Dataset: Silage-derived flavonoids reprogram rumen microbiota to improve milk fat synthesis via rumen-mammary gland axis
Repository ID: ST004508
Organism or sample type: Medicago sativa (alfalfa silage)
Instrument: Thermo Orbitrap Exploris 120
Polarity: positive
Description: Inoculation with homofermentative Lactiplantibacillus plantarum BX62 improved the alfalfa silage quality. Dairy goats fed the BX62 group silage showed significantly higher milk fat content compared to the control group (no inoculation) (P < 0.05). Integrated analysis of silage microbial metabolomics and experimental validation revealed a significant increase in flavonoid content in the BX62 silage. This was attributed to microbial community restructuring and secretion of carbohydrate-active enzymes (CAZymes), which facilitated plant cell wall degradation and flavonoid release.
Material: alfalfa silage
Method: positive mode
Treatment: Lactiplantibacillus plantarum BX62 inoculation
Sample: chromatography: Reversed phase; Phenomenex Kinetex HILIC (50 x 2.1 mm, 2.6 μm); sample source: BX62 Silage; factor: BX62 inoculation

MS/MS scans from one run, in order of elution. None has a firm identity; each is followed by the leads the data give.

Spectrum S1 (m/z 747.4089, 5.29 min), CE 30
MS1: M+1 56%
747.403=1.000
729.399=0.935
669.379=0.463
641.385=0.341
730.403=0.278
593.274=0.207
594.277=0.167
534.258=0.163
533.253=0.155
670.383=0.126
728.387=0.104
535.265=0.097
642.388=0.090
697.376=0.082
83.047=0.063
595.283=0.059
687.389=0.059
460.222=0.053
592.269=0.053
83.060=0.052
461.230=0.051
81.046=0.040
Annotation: Precursor loses H2O to 729.399. Small ions: 83.060 C4H7N2+.

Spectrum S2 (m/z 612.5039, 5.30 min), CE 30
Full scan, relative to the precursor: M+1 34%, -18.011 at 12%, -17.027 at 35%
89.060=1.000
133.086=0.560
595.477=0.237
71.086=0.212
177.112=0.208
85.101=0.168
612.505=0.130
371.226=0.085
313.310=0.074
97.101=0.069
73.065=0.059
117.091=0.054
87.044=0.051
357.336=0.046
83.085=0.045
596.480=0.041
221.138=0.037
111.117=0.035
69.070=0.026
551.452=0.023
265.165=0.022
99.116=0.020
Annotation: Precursor loses NH3 to 595.477. Tentatively CCCCCCCCCCCCCCCCOCCOCCOCCOCCOCCOCCOCCOCCO or a related isomer (C32H66O9, [M+NH4]+). Confidence 0.53.
Ranked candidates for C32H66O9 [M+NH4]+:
- CCCCCCCCCCCCCCCCOCCOCCOCCOCCOCCOCCOCCOCCO: 53%
- something else: 47%

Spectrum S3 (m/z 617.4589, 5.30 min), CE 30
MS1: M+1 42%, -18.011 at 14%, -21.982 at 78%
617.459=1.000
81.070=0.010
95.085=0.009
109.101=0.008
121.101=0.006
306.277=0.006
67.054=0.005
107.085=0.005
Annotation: Likely formula C32H66O9 ([M+Na]+, ion C32H66NaO9+). Class: Organooxygen compounds. This ion alone may not settle the call. Confidence 0.89.

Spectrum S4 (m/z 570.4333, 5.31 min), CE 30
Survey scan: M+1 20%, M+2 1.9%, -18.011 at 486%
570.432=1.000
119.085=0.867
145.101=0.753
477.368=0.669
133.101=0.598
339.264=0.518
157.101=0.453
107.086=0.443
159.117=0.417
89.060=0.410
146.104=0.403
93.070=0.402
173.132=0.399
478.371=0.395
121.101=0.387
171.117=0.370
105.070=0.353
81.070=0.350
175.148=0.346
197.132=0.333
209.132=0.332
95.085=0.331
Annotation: Ion formula probably C30H61NNaO7+. This ion alone may not settle the call. Confidence 0.67.

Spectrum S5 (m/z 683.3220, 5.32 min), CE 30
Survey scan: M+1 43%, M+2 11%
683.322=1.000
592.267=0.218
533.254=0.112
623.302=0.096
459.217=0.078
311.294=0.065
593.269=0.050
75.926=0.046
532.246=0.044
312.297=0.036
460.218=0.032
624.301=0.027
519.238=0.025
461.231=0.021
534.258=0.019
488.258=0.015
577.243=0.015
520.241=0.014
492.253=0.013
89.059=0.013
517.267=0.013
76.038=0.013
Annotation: Precursor loses C2H4O2 to 623.302. Small ions: 89.059 C4H9O2+.

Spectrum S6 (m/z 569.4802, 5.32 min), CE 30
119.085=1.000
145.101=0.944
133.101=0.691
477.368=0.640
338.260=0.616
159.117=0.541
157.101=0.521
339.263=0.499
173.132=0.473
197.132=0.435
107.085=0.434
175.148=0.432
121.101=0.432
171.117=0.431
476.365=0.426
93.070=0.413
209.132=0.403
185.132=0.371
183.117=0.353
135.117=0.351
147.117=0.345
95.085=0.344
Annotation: Small ions: 159.117 C12H15+, 157.101 C12H13+, 145.101 C11H13+, 133.101 C10H13+, 119.085 C9H11+. The spectrum may be mixed.

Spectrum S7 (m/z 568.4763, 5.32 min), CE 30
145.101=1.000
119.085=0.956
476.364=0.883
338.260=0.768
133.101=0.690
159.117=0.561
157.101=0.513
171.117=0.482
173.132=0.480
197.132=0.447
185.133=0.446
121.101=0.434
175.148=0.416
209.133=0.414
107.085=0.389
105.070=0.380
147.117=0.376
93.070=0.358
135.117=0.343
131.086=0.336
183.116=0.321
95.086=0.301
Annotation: Small ions: 159.117 C12H15+, 157.101 C12H13+, 145.101 C11H13+, 133.101 C10H13+, 119.085 C9H11+. The spectrum may be mixed.

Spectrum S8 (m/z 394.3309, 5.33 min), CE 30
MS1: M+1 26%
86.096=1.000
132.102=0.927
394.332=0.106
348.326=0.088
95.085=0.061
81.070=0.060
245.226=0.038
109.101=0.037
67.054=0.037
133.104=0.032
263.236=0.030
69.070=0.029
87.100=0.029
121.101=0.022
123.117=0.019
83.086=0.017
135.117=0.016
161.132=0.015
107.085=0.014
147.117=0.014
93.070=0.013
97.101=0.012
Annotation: Tentatively the lipid FA 18:2 amide of leucine (C24H43NO3, [M+H]+). Confidence 0.65.
